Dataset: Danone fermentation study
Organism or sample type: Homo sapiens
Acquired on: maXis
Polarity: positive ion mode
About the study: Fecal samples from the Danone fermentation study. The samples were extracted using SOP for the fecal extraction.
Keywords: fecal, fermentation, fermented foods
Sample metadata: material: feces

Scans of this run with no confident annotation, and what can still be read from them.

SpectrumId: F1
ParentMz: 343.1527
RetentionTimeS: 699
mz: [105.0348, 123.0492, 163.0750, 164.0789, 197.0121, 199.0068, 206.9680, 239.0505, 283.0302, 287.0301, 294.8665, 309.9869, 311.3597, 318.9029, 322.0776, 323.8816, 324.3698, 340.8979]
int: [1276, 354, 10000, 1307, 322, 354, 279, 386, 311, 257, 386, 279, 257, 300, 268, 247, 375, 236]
assignment: [null, null, "C10H11O2+", null, null, null, null, null, null, null, null, null, null, null, null, null, null, null]
Call: [M+H]+ of C20H22O5; a weak lead is Di(propylene glycol) dibenzoate, CC(COCC(C)OC(=O)c1ccccc1)OC(=O)c1ccccc1 or something close to it. This scan alone may not settle the call. Estimated probability 0.69.
Ranked candidates for C20H22O5 [M+H]+: Di(propylene glycol) dibenzoate, CC(COCC(C)OC(=O)c1ccccc1)OC(=O)c1ccccc1, p=46%; 2-(2-benzoyloxypropoxy)propyl benzoate, CC(COC(=O)c1ccccc1)OCC(C)OC(=O)c1ccccc1, p=5%; 3-(3-benzoyloxypropoxy)propyl benzoate, O=C(OCCCOCCCOC(=O)c1ccccc1)c1ccccc1, p=4%; other, p=45%

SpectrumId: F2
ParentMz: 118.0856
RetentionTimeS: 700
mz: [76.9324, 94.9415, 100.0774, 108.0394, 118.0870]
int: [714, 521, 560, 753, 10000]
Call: Tentative composition C5H12NO2+.

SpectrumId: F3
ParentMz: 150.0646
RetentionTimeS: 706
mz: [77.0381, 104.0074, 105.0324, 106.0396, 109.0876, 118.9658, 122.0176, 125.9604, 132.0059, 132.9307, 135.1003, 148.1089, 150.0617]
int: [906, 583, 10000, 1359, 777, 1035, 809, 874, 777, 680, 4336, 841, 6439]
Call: Low-mass fragments fit 106.0396 C5H4N3+, 77.0381 C6H5+.

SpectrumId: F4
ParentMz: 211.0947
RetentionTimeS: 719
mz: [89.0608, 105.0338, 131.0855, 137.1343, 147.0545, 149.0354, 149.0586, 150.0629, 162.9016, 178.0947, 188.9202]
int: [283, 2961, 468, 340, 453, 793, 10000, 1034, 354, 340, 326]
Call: Tentative composition C9H16NaO4+. This scan alone may not settle the call.

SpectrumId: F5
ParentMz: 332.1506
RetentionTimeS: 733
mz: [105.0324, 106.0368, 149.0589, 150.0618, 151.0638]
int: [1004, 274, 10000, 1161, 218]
assignment: ["C7H5O+ benzoyl", null, "C9H9O2+ (*CCOC(=O)c1ccccc1)", null, null]
Call: Likely Diethylene glycol dibenzoate, O=C(OCCOCCOC(=O)c1ccccc1)c1ccccc1 (C18H18O5, [M+NH4]+). Likely class: Benzene and substituted derivatives. This scan alone may not settle the call. Estimated probability 0.84.
Ranked candidates for C18H18O5 [M+NH4]+: Diethylene glycol dibenzoate, O=C(OCCOCCOC(=O)c1ccccc1)c1ccccc1, p=84%; other, p=16%

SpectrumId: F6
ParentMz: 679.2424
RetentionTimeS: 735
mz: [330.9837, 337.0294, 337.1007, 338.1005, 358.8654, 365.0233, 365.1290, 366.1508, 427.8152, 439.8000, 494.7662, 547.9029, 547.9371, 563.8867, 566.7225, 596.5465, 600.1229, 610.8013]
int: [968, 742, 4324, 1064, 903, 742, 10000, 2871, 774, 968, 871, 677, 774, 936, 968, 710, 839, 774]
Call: Likely formula C35H34N8O5S ([M+H]+, ion C35H35N8O5S+). Estimated probability 0.71.
Ranked candidates for C35H34N8O5S [M+H]+: [C-]#[N+]C(=Cc1cc2c(s1)-c1ccc(N(C)CCOC(=O)NCc3ccc(COc4nc(N)nc5nc[nH]c45)cc3)cc1C2(C)C)C(=O)OC, p=21%; COC(=O)C(C#N)=Cc1cc2c(s1)-c1ccc(N(C)CCOC(=O)NCc3ccc(COc4nc(N)nc5nc[nH]c45)cc3)cc1C2(C)C, p=10%; other, p=69%

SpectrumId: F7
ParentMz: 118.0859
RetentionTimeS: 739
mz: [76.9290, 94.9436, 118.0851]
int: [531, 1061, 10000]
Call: Tentative composition C5H12NO2+. This scan alone may not settle the call.

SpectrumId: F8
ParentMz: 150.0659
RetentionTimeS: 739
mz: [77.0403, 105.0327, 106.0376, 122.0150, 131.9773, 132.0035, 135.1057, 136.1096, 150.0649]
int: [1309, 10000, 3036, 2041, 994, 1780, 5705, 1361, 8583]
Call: The ion is C7H8N3O+. This scan alone may not settle the call.

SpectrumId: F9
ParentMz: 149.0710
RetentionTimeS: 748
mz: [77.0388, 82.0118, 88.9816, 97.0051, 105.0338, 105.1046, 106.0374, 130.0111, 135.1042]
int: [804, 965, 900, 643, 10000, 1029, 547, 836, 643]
assignment: ["C6H5+ (loss of C2H4N2O)", null, null, null, "C7H5O+ (loss of CH4N2)", null, null, null, null]
Call: The ion is C8H9N2O+. This scan alone may not settle the call. Estimated probability 0.97.

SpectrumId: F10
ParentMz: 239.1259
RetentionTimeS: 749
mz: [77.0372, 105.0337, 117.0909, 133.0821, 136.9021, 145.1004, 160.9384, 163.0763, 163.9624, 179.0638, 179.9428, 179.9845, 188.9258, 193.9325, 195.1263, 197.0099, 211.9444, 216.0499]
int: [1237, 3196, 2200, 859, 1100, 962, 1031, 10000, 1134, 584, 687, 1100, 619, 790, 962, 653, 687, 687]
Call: Low-mass fragments fit 145.1004 C11H13+, 117.0909 C6H13O2+.

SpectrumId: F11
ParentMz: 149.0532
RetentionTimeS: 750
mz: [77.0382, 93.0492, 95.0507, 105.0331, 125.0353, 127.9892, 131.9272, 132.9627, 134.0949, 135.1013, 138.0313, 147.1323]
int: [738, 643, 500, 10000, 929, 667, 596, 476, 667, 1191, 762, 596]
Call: Unknown.

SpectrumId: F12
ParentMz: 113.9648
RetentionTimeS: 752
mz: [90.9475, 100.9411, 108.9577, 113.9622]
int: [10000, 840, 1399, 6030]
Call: Reads as iron adduct ion (FeC2H4NO+). Estimated probability 0.96.

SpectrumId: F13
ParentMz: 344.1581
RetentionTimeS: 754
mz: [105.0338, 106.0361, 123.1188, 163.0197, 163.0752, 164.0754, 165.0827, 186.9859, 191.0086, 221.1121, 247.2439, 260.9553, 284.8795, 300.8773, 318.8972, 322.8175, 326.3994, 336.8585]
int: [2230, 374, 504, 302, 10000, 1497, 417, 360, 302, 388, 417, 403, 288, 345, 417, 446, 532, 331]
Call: [M+H]+ of C20H22O5; a weak lead is Di(propylene glycol) dibenzoate, CC(COCC(C)OC(=O)c1ccccc1)OC(=O)c1ccccc1 or something close to it. The selected precursor is its M+1 isotope peak. Estimated probability 0.50.

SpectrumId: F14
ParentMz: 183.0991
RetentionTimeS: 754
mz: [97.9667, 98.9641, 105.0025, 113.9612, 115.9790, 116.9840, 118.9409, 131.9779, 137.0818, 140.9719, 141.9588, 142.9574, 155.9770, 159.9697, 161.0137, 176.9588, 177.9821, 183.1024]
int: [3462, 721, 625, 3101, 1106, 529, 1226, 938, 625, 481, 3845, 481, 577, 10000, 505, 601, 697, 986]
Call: Likely inorganic or metal-containing ion. Estimated probability 0.80.

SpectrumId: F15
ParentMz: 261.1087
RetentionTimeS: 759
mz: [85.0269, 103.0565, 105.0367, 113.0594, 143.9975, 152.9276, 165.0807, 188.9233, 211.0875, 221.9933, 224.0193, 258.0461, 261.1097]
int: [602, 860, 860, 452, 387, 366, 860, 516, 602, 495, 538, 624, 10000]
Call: The ion is C13H18NaO4+. This ion alone may not settle the call.

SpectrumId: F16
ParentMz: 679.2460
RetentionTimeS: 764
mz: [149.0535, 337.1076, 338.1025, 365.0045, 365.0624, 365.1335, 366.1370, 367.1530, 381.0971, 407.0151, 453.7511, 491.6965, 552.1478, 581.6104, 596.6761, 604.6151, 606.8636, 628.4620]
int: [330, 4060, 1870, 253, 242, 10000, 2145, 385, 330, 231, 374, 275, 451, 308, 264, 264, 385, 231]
assignment: [null, null, null, null, null, null, null, null, null, null, null, null, "C33H22N5O2S+", null, null, null, null, null]
Call: Likely formula C35H34N8O5S ([M+H]+, ion C35H35N8O5S+). This scan alone may not settle the call. Estimated probability 0.70.
Ranked candidates for C35H34N8O5S [M+H]+: [C-]#[N+]C(=Cc1cc2c(s1)-c1ccc(N(C)CCOC(=O)NCc3ccc(COc4nc(N)nc5nc[nH]c45)cc3)cc1C2(C)C)C(=O)OC, p=21%; COC(=O)C(C#N)=Cc1cc2c(s1)-c1ccc(N(C)CCOC(=O)NCc3ccc(COc4nc(N)nc5nc[nH]c45)cc3)cc1C2(C)C, p=10%; other, p=69%

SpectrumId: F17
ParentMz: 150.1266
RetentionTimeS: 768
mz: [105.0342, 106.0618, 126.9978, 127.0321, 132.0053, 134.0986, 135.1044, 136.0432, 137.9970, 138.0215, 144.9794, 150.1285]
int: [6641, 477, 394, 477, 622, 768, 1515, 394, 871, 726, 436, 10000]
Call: Tentative composition C10H16N+.

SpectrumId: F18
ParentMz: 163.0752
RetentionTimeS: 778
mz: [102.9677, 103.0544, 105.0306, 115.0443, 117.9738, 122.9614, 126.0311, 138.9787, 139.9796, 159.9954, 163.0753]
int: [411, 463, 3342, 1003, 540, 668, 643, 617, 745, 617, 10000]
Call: Likely formula C10H10O2 ([M+H]+, ion C10H11O2+).

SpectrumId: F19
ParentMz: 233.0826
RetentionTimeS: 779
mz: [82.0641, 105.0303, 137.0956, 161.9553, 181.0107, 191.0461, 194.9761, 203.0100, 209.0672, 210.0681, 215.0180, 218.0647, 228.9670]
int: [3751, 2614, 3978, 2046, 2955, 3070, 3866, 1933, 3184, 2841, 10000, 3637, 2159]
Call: Low-mass fragments fit 137.0956 C9H13O+.
